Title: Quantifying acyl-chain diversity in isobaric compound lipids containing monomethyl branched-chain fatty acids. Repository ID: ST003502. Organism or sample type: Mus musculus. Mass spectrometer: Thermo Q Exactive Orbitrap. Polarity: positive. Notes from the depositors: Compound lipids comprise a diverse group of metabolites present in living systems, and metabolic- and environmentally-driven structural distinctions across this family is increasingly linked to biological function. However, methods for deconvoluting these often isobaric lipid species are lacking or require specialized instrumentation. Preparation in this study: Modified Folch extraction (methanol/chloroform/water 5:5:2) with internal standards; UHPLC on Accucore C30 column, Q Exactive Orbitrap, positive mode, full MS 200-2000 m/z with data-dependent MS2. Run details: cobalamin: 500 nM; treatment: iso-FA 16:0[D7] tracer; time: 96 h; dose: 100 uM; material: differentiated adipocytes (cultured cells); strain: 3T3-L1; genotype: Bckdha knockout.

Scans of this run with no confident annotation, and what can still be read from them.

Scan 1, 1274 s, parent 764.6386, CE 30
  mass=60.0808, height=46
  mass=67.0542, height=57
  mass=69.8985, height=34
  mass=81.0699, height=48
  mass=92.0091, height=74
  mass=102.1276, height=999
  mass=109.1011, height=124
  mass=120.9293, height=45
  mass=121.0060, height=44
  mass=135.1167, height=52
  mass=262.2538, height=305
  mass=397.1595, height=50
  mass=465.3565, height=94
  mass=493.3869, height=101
Composition C46H86NO7+; not identified further. Likely class: Glycerolipids. This scan alone may not settle the call. (p = 0.92).
Peak assignments: 67.0542: C5H7+; 81.0699: C6H9+; 109.1011: C8H13+; 135.1167: C10H15+; 465.3565: C28H49O5+; 493.3869: C30H53O5+

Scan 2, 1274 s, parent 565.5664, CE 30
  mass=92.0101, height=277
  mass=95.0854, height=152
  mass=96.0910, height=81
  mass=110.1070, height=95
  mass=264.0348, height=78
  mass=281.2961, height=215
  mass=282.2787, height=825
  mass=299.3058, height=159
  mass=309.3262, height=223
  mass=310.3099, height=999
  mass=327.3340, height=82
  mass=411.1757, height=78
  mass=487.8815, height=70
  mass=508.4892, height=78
[M+H]+ of C36H72N2O2; a weak lead is N-[2-(hexadecanoylamino)ethyl]octadecanamide, CCCCCCCCCCCCCCCCCC(=O)NCCNC(=O)CCCCCCCCCCCCCCC or something close to it. (p = 0.61).
Peak assignments: 95.0854: C7H11+; 282.2787: C18H36NO+; 299.3058: C18H39N2O+; 309.3262: C20H41N2+; 310.3099: C20H40NO+
Possible structures for C36H72N2O2 [M+H]+ (probability): 0.61 N-[2-(hexadecanoylamino)ethyl]octadecanamide, CCCCCCCCCCCCCCCCCC(=O)NCCNC(=O)CCCCCCCCCCCCCCC; 0.39 other

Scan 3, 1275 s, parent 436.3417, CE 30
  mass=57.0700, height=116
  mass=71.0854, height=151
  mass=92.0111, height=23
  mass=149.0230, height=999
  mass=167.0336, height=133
Likely formula C26H42O4 ([M+NH4]+, ion C26H46NO4+). Likely class: Benzene and substituted derivatives. (p = 0.93).
Peak assignments: 57.0700: C4H9+; 71.0854: C5H11+; 149.0230: C8H5O3+; 167.0336: C8H7O4+
Possible structures for C26H42O4 [M+NH4]+ (probability): 0.11 Dinonyl phthalate, CCCCCCCCCOC(=O)c1ccccc1C(=O)OCCCCCCCCC; 0.05 Octyl decyl phthalate, CCCCCCCCCCOC(=O)c1ccccc1C(=O)OCCCCCCCC; 0.04 1-O-heptyl 2-O-undecyl benzene-1,2-dicarboxylate, CCCCCCCCCCCOC(=O)c1ccccc1C(=O)OCCCCCCC; 0.03 bis(2-ethylheptyl) benzene-1,2-dicarboxylate, CCCCCC(CC)COC(=O)c1ccccc1C(=O)OCC(CC)CCCCC; 0.77 other

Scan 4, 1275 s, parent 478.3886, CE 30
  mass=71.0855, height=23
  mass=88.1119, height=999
Tentative composition C29H52NO4+. (p = 0.81).
Peak assignments: 88.1119: C5H14N+

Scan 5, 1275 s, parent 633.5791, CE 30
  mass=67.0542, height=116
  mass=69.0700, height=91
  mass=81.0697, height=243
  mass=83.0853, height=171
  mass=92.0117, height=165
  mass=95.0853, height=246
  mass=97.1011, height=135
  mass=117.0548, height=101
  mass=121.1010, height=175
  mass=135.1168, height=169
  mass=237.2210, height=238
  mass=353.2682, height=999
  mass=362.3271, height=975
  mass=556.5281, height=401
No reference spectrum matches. No confident formula. Low-mass fragments fit 135.1168 C10H15+, 121.1010 C9H13+, 117.0548 C5H9O3+, 97.1011 C7H13+, 95.0853 C7H11+, 83.0853 C6H11+, 81.0697 C6H9+, 69.0700 C5H9+, 67.0542 C5H7+.

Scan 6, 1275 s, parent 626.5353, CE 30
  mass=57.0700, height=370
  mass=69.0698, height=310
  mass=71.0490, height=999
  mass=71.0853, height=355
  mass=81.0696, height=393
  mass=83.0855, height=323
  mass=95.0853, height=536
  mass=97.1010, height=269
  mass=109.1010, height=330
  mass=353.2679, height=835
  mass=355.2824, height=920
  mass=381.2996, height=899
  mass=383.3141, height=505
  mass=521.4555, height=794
Likely formula C37H68O6 ([M+NH4]+, ion C37H72NO6+). Likely class: Glycerolipids. (p = 0.80).
Peak assignments: 57.0700: C4H9+; 69.0698: C5H9+; 71.0490: C4H7O+; 71.0853: C5H11+; 81.0696: C6H9+; 83.0855: C6H11+; 95.0853: C7H11+; 97.1010: C7H13+; 109.1010: C8H13+; 353.2679: C21H37O4+; 355.2824: C21H39O4+; 381.2996: C23H41O4+; 383.3141: C23H43O4+; 521.4555: C33H61O4+

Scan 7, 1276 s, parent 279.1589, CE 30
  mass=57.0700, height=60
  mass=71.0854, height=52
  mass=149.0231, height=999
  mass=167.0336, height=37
[M+H]+ of C16H22O4; best candidate, uncertain: MEHP, CCCCC(CC)COC(=O)c1ccccc1C(=O)O. Likely class: Benzene and substituted derivatives. (p = 0.66).
Peak assignments: 57.0700: C4H9+; 71.0854: C5H11+; 149.0231: C8H5O3+
Possible structures for C16H22O4 [M+H]+ (probability): 0.66 MEHP, CCCCC(CC)COC(=O)c1ccccc1C(=O)O; 0.04 Octyl hydrogen phthalate, CCCCCCCCOC(=O)c1ccccc1C(=O)O; 0.30 other

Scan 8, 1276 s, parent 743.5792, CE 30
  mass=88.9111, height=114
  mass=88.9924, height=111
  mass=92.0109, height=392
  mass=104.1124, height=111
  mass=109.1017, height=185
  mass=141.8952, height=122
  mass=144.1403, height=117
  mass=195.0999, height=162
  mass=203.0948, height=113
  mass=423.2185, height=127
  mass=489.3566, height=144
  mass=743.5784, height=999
Composition C44H80NaO7+; not identified further. This scan alone may not settle the call.

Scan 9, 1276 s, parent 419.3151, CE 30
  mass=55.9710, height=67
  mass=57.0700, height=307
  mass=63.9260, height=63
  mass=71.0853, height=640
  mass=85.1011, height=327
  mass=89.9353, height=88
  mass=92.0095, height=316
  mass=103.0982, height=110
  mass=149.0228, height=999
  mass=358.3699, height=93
Likely formula C26H42O4 ([M+H]+, ion C26H43O4+). Likely class: Benzene and substituted derivatives. (p = 0.95).
Peak assignments: 57.0700: C4H9+; 71.0853: C5H11+; 85.1011: C6H13+; 149.0228: C8H5O3+
Possible structures for C26H42O4 [M+H]+ (probability): 0.30 Diisononyl phthalate, CC(C)CCCCCCOC(=O)c1ccccc1C(=O)OCCCCCCC(C)C; 0.05 Bis(3,5,5-trimethylhexyl) phthalate, CC(CCOC(=O)c1ccccc1C(=O)OCCC(C)CC(C)(C)C)CC(C)(C)C; 0.03 bis(2,4-dimethylheptyl) benzene-1,2-dicarboxylate, CCCC(C)CC(C)COC(=O)c1ccccc1C(=O)OCC(C)CC(C)CCC; 0.62 other

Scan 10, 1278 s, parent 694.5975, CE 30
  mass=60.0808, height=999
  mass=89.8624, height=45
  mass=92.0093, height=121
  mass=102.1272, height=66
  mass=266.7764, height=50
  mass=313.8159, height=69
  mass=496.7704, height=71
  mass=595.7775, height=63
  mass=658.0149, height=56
Tentative composition C42H80NO6+. This scan alone may not settle the call. (p = 0.71)

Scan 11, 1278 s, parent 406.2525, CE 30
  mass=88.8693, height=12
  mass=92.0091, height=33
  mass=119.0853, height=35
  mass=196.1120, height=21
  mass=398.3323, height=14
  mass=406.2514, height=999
[M+H]+ of C30H31N, probably diAMS, CC(C)(c1ccccc1)c1ccc(Nc2ccc(C(C)(C)c3ccccc3)cc2)cc1.

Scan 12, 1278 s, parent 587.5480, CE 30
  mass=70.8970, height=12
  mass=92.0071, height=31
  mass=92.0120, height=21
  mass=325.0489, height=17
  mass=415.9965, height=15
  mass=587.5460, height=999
Composition C36H72N2NaO2+; not identified further. This ion alone may not settle the call.

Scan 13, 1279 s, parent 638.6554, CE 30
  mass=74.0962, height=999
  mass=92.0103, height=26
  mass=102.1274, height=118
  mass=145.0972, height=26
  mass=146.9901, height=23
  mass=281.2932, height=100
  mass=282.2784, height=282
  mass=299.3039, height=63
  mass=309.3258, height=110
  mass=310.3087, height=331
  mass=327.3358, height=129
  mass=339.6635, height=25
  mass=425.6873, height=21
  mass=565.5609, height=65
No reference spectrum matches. Formula candidates: C40H84N3O2+ (score 0.52, explains 69%). Under C40H84N3O2+: fragments: 327.3358 C20H43N2O+, 310.3087 C20H40NO+, 309.3258 C20H41N2+, 299.3039 C18H39N2O+, 282.2784 C18H36NO+, 102.1274 C6H16N+, 74.0962 C4H12N+.

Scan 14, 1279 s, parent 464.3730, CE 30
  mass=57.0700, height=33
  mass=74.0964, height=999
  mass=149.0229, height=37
Tentative composition C28H50NO4+. (p = 0.78).
Peak assignments: 74.0964: C4H12N+

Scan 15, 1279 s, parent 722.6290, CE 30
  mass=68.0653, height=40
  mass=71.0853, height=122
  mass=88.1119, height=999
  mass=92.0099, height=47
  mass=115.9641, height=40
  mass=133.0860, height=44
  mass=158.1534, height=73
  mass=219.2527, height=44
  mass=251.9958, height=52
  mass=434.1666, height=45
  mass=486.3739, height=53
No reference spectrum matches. Formula candidates: C44H84NO6+ (score 0.75, explains 61%). Under C44H84NO6+: fragment formulas: 158.1534 C9H20NO+, 71.0853 C5H11+.

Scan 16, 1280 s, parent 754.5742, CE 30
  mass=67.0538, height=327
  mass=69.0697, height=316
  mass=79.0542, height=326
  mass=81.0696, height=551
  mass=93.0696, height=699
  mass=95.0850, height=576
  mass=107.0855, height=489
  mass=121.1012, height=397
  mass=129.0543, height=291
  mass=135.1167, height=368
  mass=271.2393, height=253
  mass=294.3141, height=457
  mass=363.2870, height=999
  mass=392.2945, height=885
Composition C43H81NO7P+; not identified further. (p = 0.99).
Peak assignments: 67.0538: C5H7+; 69.0697: C5H9+; 79.0542: C6H7+; 81.0696: C6H9+; 93.0696: C7H9+; 95.0850: C7H11+; 107.0855: C8H11+; 121.1012: C9H13+; 129.0543: C6H9O3+; 135.1167: C10H15+; 294.3141: C20H40N+; 392.2945: C27H38NO+

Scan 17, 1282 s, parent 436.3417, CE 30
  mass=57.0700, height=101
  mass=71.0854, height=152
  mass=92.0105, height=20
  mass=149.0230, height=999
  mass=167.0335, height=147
Likely formula C26H42O4 ([M+NH4]+, ion C26H46NO4+). Likely class: Benzene and substituted derivatives. (p = 0.93).
Peak assignments: 57.0700: C4H9+; 71.0854: C5H11+; 149.0230: C8H5O3+; 167.0335: C8H7O4+
Possible structures for C26H42O4 [M+NH4]+ (probability): 0.11 Dinonyl phthalate, CCCCCCCCCOC(=O)c1ccccc1C(=O)OCCCCCCCCC; 0.05 Octyl decyl phthalate, CCCCCCCCCCOC(=O)c1ccccc1C(=O)OCCCCCCCC; 0.04 1-O-heptyl 2-O-undecyl benzene-1,2-dicarboxylate, CCCCCCCCCCCOC(=O)c1ccccc1C(=O)OCCCCCCC; 0.03 bis(2-ethylheptyl) benzene-1,2-dicarboxylate, CCCCCC(CC)COC(=O)c1ccccc1C(=O)OCC(CC)CCCCC; 0.77 other

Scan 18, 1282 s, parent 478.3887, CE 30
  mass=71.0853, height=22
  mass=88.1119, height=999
Tentative composition C29H52NO4+. (p = 0.81).
Peak assignments: 88.1119: C5H14N+

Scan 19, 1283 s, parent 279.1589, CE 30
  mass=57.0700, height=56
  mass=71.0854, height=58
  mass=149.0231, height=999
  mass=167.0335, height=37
[M+H]+ of C16H22O4; best candidate, uncertain: MEHP, CCCCC(CC)COC(=O)c1ccccc1C(=O)O. Likely class: Benzene and substituted derivatives. (p = 0.66).
Peak assignments: 57.0700: C4H9+; 71.0854: C5H11+; 149.0231: C8H5O3+
Possible structures for C16H22O4 [M+H]+ (probability): 0.66 MEHP, CCCCC(CC)COC(=O)c1ccccc1C(=O)O; 0.04 Octyl hydrogen phthalate, CCCCCCCCOC(=O)c1ccccc1C(=O)O; 0.30 other

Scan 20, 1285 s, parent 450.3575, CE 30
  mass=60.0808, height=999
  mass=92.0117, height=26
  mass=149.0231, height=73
Composition C27H48NO4+; not identified further. This scan alone may not settle the call. (p = 0.90).
Peak assignments: 60.0808: C3H10N+; 149.0231: C8H5O3+

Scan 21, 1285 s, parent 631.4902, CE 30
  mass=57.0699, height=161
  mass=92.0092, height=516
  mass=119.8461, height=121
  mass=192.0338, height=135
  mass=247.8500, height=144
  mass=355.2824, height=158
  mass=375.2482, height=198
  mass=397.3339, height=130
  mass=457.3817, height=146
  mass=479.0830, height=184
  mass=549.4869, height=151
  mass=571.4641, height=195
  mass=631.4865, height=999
Tentative composition C37H68NaO6+.
Peak assignments: 57.0699: C4H9+; 375.2482: C21H36NaO4+; 549.4869: C35H65O4+ (loss of C2H3NaO2); 631.4865: C37H68NaO6+ (precursor)

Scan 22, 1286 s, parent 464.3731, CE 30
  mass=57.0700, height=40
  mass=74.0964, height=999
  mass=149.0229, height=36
Tentative composition C28H50NO4+. (p = 0.78).
Peak assignments: 57.0700: C4H9+; 74.0964: C4H12N+

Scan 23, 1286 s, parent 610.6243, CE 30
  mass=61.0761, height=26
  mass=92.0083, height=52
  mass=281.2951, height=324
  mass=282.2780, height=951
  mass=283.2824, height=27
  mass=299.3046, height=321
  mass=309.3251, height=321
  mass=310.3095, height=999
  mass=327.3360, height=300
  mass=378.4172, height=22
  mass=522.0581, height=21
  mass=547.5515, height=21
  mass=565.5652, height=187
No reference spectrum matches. Formula candidates: C38H80N3O2+ (score 0.65, explains 73%). Under C38H80N3O2+: main product ions: 565.5652 C36H73N2O2+, 327.3360 C20H43N2O+, 310.3095 C20H40NO+, 309.3251 C20H41N2+, 299.3046 C18H39N2O+, 282.2780 C18H36NO+, 281.2951 C18H37N2+. Neutral losses: C2H7N to 565.5652.

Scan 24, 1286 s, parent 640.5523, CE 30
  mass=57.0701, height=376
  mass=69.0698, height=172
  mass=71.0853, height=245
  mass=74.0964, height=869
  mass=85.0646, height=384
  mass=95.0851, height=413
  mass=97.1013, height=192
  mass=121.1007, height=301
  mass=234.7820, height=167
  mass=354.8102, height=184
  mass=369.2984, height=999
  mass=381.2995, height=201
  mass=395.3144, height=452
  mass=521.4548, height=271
Composition C38H74NO6+; not identified further. This scan alone may not settle the call. (p = 0.91) The spectrum may be mixed.
Peak assignments: 57.0701: C4H9+; 69.0698: C5H9+; 71.0853: C5H11+; 85.0646: C5H9O+; 95.0851: C7H11+; 97.1013: C7H13+; 121.1007: C9H13+; 369.2984: C22H41O4+; 381.2995: C23H41O4+; 395.3144: C24H43O4+; 521.4548: C33H61O4+

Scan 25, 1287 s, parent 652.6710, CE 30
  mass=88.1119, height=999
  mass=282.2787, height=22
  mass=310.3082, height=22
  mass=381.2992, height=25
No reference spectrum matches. Formula candidates: C41H86N3O2+ (score 0.77, explains 84%). Low-mass fragments fit 88.1119 C5H14N+.

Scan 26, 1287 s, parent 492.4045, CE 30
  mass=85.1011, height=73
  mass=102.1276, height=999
Tentative composition C30H54NO4+. (p = 0.81).
Peak assignments: 85.1011: C6H13+

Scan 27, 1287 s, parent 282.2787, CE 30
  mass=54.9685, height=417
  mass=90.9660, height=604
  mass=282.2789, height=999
Tentative composition C18H36NO+. This scan alone may not settle the call.

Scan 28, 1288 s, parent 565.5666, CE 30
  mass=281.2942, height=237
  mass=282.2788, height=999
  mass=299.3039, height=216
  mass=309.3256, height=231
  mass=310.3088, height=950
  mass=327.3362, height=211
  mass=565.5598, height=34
[M+H]+ of C36H72N2O2; a weak lead is N-[2-(hexadecanoylamino)ethyl]octadecanamide, CCCCCCCCCCCCCCCCCC(=O)NCCNC(=O)CCCCCCCCCCCCCCC or something close to it. Likely class: Fatty Acyls. (p = 0.64).
Peak assignments: 281.2942: C18H37N2+; 282.2788: C18H36NO+; 299.3039: C18H39N2O+; 309.3256: C20H41N2+; 310.3088: C20H40NO+; 327.3362: C20H43N2O+; 565.5598: C36H73N2O2+ (precursor)
Possible structures for C36H72N2O2 [M+H]+ (probability): 0.64 N-[2-(hexadecanoylamino)ethyl]octadecanamide, CCCCCCCCCCCCCCCCCC(=O)NCCNC(=O)CCCCCCCCCCCCCCC; 0.36 other

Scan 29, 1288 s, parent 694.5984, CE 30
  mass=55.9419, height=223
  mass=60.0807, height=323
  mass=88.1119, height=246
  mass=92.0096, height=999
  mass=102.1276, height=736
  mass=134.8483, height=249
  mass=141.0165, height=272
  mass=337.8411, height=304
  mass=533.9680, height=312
Tentative composition C42H80NO6+. This scan alone may not settle the call. (p = 0.72)
